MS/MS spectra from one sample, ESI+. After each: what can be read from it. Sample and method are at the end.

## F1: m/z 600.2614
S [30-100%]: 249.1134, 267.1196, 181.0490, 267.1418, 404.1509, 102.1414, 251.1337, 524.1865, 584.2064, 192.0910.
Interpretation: The ion is C28H42NO13+. This scan alone may not settle the call. Eluted at 2.9 min.

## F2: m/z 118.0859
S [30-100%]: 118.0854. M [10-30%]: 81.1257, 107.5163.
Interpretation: Tentative composition C5H12NO2+. This scan alone may not settle the call. Eluted at 2.5 min.

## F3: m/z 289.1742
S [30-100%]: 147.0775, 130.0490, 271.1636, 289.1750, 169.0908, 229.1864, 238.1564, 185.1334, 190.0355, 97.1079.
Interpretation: The ion is C13H25N2O5+. This scan alone may not settle the call. Eluted at 2.7 min.

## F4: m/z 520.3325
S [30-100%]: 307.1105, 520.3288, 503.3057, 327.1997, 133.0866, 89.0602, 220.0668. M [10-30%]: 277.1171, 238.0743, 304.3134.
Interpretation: Tentative composition C22H50NO12+. This scan alone may not settle the call. Much of the strong signal is not assigned to this ion. Eluted at 2.9 min.

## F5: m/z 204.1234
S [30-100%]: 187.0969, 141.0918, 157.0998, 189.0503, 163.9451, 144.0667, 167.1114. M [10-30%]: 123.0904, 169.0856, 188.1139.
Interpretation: Tentative composition C9H18NO4+. Eluted at 2.5 min.

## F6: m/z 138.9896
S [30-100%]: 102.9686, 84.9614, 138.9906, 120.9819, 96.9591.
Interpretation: Reads as calcium adduct ion (CaCH7O5+). Eluted at 2.7 min.

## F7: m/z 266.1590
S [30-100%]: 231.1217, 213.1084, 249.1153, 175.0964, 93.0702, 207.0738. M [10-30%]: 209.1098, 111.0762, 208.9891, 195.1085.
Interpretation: Tentative composition C11H24NO6+. This scan alone may not settle the call. Much of the strong signal is not assigned to this ion. Eluted at 2.7 min.

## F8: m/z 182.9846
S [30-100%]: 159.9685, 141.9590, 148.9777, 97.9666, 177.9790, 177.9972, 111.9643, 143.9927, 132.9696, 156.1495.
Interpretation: Likely inorganic or metal-containing ion. This scan alone may not settle the call. Eluted at 2.4 min.

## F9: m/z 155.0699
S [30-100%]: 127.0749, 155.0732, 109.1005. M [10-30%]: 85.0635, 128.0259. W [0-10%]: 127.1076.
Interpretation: Ion C8H11O3+, likely [M+H]+ of C8H10O3; structure open. Eluted at 3.0 min.
Structure candidates for C8H10O3 [M+H]+, most likely first: 3-methylidene-4-propyloxolane-2,5-dione, C=C1C(=O)OC(=O)C1CCC 0.15 | 5-ethylidene-3,3-dimethyloxolane-2,4-dione, CC=C1OC(=O)C(C)(C)C1=O 0.06 | 4-acetyl-5-oxohex-3-enal, CC(=O)C(=CCC=O)C(C)=O 0.06 | other 0.73
Peak formulas, by exact mass: 85.0635 C5H9O+ (loss of C3H2O2) | 127.0749 C7H11O2+ (loss of CO)

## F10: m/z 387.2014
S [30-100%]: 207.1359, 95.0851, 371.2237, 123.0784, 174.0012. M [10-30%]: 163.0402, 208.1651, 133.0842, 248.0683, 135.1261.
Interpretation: Tentative composition C19H31O8+. This scan alone may not settle the call. Much of the strong signal is not assigned to this ion. Eluted at 2.5 min.

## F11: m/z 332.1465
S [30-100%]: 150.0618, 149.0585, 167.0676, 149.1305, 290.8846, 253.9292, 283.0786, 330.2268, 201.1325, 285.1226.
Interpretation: Tentative composition C18H22NO5+. This scan alone may not settle the call. Much of the strong signal is not assigned to this ion. Eluted at 2.7 min.

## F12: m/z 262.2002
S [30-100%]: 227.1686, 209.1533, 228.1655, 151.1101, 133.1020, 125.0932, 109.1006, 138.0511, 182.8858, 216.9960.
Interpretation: Tentative composition C13H28NO4+. This scan alone may not settle the call. Much of the strong signal is not assigned to this ion. Eluted at 3.0 min.

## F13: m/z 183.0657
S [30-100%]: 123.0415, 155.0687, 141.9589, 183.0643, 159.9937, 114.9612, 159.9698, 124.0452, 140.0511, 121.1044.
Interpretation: Ion C9H11O4+, likely [M+H]+ of C9H10O4; structure open. Much of the strong signal is not assigned to this ion. Eluted at 2.7 min.

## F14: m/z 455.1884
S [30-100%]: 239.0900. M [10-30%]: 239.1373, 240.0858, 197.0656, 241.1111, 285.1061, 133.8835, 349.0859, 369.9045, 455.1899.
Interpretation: The ion is C20H32NaO10+. This ion alone may not settle the call. Much of the strong signal is not assigned to this ion. Eluted at 2.9 min.

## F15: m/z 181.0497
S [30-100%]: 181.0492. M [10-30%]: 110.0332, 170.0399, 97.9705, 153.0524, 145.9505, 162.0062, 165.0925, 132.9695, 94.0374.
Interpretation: Tentative composition C9H9O4+. This scan alone may not settle the call. Much of the strong signal is not assigned to this ion. Eluted at 3.0 min.

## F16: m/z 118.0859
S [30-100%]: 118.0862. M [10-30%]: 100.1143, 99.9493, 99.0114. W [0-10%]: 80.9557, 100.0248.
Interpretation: Tentative composition C5H12NO2+. Eluted at 2.7 min.

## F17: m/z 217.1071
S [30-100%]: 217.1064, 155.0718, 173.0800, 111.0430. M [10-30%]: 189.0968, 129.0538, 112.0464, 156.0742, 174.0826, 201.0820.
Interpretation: The ion is C10H17O5+. This scan alone may not settle the call. Eluted at 2.8 min.

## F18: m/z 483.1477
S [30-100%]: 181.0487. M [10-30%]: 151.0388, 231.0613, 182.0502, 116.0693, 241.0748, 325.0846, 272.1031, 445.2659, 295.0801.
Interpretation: Tentative composition C22H27O12+. This ion alone may not settle the call. Eluted at 3.0 min.
Peak formulas, by exact mass: 151.0388 C8H7O3+ | 181.0487 C9H9O4+ | 295.0801 C14H15O7+ (loss of C8H12O5)

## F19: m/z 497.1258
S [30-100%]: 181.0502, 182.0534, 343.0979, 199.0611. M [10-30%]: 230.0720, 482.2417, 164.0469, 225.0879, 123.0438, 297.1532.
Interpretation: Tentative composition C22H25O13+. This scan alone may not settle the call. Much of the strong signal is not assigned to this ion. Eluted at 3.0 min.

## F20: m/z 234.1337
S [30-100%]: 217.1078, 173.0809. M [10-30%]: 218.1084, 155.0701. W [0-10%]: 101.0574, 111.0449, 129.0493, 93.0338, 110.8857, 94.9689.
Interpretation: Tentatively Lactone G (AA-DEG), O=C1CCCCC(=O)OCCOCCO1 (C10H16O5, [M+NH4]+). This scan alone may not settle the call. Eluted at 2.9 min.
Structure candidates for C10H16O5 [M+NH4]+, most likely first: Lactone G (AA-DEG), O=C1CCCCC(=O)OCCOCCO1 0.60 | 6-(2-ethenoxyethoxy)-6-oxohexanoic acid, C=COCCOC(=O)CCCCC(=O)O 0.03 | other 0.37
Peak formulas, by exact mass: 111.0449 C6H7O2+ (loss of C4H13NO3) | 155.0701 C8H11O3+ (loss of C2H9NO2) | 173.0809 C8H13O4+ (loss of C2H7NO) | 217.1078 C10H17O5+ (loss of NH3)

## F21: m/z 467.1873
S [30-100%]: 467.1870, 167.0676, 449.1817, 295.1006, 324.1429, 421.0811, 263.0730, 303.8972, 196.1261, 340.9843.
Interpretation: Tentative composition C21H32NaO10+. This ion alone may not settle the call. Eluted at 2.6 min.

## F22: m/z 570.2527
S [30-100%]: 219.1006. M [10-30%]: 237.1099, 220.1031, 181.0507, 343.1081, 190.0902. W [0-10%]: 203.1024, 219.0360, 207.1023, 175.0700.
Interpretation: Tentative composition C27H40NO12+. Eluted at 2.8 min.
Structure candidates for C27H36O12 [M+NH4]+, most likely first: 5'-Methoxyisolariciresinol 3alpha-O-beta-glucopyranoside, COc1cc2c(cc1O)C(c1cc(OC)c(O)c(OC)c1)C(COC1OC(CO)C(O)C(O)C1O)C(CO)C2 0.14 | COc1cc2c(cc1O)C(c1cc(OC)c(O)c(OC)c1)C(CO)C(COC1OC(CO)C(O)C(O)C1O)C2 0.11 | other 0.75
Peak formulas, by exact mass: 181.0507 C9H9O4+ | 207.1023 C12H15O3+ | 219.0360 C4H11O10+ | 219.1006 C13H15O3+ | 237.1099 C13H17O4+

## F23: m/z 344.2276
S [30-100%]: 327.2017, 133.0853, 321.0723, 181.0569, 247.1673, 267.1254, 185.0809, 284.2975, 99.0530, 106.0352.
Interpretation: The ion is C14H34NO8+. This scan alone may not settle the call. Much of the strong signal is not assigned to this ion. Eluted at 2.4 min.

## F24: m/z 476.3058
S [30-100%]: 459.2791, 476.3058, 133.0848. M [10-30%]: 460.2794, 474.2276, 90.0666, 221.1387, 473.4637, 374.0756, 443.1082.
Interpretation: Likely decaethylene glycol, OCCOCCOCCOCCOCCOCCOCCOCCOCCOCCO (C20H42O11, [M+NH4]+). Eluted at 2.8 min.

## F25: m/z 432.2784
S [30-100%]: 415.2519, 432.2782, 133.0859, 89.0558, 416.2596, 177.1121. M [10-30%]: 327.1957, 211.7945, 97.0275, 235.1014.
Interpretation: Tentative composition C18H42NO10+. This ion alone may not settle the call. Eluted at 2.6 min.

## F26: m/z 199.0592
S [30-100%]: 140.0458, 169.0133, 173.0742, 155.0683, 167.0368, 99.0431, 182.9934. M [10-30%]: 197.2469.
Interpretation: Tentatively Syringic acid, COc1cc(C(=O)O)cc(OC)c1O (C9H10O5, [M+H]+). Likely class: Benzene and substituted derivatives. Eluted at 2.4 min.
Structure candidates for C9H10O5 [M+H]+, most likely first: Syringic acid, COc1cc(C(=O)O)cc(OC)c1O 0.61 | 3-Hydroxy-4,5-dimethoxybenzoic acid, COc1cc(C(=O)O)cc(O)c1OC 0.04 | other 0.35
Peak formulas, by exact mass: 99.0431 C5H7O2+ (loss of C4H4O3) | 169.0133 C7H5O5+ (loss of C2H6)

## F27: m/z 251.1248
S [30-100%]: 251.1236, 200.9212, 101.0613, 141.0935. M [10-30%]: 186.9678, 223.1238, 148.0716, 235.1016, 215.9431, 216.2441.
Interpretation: Tentative composition C12H20NaO4+. This scan alone may not settle the call. Much of the strong signal is not assigned to this ion. Eluted at 2.4 min.

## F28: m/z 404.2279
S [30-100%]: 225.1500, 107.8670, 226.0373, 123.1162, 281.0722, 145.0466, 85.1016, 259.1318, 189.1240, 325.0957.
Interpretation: Tentative composition C19H34NO8+. This scan alone may not settle the call. Much of the strong signal is not assigned to this ion. Eluted at 2.5 min.

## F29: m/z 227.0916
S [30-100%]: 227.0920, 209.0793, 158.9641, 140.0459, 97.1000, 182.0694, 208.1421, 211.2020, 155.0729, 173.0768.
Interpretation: Ion C11H15O5+, likely [M+H]+ of C11H14O5; structure open. Much of the strong signal is not assigned to this ion. Eluted at 2.5 min.

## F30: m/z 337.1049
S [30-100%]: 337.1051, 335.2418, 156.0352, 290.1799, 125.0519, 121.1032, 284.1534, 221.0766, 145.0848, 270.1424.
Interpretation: Tentative composition C18H18NaO5+. This ion alone may not settle the call. Much of the strong signal is not assigned to this ion. Eluted at 2.8 min.

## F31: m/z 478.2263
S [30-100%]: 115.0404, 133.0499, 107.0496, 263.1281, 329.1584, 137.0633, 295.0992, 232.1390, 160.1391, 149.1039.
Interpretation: The ion is C21H36NO11+. This scan alone may not settle the call. Much of the strong signal is not assigned to this ion. Eluted at 2.7 min.

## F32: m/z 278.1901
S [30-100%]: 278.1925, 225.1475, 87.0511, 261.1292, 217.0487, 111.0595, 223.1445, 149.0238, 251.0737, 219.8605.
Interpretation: Tentative composition C20H24N+. This scan alone may not settle the call. Much of the strong signal is not assigned to this ion. Eluted at 2.6 min.

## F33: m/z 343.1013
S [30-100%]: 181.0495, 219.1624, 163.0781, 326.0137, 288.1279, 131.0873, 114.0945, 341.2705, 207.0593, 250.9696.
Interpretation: Tentative composition C15H19O9+. This scan alone may not settle the call. Much of the strong signal is not assigned to this ion. Eluted at 3.0 min.

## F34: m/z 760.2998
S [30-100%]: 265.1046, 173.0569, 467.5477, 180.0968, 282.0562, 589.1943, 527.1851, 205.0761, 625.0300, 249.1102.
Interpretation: The ion is C34H50NO18+. This scan alone may not settle the call. Eluted at 2.8 min.
Peak formulas, by exact mass: 249.1102 C14H17O4+ | 265.1046 C14H17O5+ | 589.1943 C22H37O18+ (loss of C12H13N)

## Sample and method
Organism: Homo sapiens
MS platform: maXis
Study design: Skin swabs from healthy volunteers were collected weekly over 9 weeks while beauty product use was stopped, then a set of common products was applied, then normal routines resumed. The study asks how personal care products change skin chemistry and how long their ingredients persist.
Run details: method: C18 positive ESI, maXis Q-TOF; treatment: personal products resumed; time: week 9; clinical group: healthy; material: skin swab, Armpit
Study: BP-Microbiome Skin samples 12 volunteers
